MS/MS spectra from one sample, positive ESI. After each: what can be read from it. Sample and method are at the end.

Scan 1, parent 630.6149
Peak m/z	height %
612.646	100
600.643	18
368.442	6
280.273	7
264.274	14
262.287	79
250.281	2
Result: Composition C42H80NO2+; not identified further. This scan alone may not settle the call. Much of the strong signal is not assigned to this ion. Observed at 1463 s.

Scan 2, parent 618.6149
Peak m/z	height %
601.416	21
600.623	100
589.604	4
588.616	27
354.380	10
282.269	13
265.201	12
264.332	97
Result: Composition C41H80NO2+; not identified further. This scan alone may not settle the call. Much of the strong signal is not assigned to this ion. Observed at 1481 s.

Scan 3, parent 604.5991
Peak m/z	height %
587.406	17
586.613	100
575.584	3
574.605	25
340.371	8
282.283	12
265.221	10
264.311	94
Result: Ion formula probably C40H78NO2+. This scan alone may not settle the call. Much of the strong signal is not assigned to this ion. Observed at 1458 s.

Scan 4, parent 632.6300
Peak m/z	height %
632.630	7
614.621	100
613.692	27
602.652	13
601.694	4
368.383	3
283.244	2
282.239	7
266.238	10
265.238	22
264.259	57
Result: Composition C42H82NO2+; not identified further. This scan alone may not settle the call. Observed at 1455 s.

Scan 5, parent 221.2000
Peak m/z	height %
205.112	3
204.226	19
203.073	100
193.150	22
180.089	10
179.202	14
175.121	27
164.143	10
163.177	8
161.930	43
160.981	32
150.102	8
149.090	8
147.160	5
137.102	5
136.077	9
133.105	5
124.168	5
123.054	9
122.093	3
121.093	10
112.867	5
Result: Fragments with one fitting formula: 164.143 C11H18N+. Observed at 1474 s.

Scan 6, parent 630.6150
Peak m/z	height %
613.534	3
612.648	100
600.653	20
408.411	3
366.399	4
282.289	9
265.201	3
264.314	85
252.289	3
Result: Composition C42H80NO2+; not identified further. This scan alone may not settle the call. Much of the strong signal is not assigned to this ion. Observed at 1454 s.

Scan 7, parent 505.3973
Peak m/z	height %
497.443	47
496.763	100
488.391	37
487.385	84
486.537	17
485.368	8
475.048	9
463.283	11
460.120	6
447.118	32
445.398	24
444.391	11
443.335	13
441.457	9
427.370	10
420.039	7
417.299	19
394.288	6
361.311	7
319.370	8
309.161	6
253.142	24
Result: Ion formula probably C30H53N2O4+. Observed at 1480 s.

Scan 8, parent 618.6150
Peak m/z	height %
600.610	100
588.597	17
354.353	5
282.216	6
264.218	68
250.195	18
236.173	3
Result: Ion formula probably C41H80NO2+. This scan alone may not settle the call. Observed at 1490 s.

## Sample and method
Organism: Homo sapiens
Mass spectrometer: LTQ Velos ETD
Sample: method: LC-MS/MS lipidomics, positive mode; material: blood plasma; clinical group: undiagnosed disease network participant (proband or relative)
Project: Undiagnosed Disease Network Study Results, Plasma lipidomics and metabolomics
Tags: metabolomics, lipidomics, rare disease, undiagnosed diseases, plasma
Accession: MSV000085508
